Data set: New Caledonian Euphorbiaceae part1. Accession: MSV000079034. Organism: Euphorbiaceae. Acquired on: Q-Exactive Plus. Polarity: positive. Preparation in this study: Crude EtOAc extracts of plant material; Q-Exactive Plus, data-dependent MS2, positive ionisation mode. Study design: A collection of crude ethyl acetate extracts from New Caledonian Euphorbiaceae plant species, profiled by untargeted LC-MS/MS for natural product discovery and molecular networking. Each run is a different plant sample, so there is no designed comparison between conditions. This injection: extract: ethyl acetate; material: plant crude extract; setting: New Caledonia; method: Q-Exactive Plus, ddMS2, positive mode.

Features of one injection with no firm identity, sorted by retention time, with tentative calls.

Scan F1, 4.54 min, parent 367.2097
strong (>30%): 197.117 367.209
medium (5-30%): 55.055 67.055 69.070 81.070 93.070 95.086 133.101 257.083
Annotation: Fragments with one fitting formula: 95.086 C7H11+, 93.070 C7H9+, 81.070 C6H9+, 69.070 C5H9+, 67.055 C5H7+, 55.055 C4H7+. Formula: undetermined. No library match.

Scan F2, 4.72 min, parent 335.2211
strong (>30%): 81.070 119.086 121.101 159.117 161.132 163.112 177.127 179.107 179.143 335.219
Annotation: Fragments with one fitting formula: 161.132 C12H17+, 119.086 C9H11+, 81.070 C6H9+. Formula: undetermined. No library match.

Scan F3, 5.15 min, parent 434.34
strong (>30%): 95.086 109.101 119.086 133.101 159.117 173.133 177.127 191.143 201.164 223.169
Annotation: Fragments with one fitting formula: 173.133 C13H17+, 119.086 C9H11+, 109.101 C8H13+, 95.086 C7H11+. Formula: undetermined. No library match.
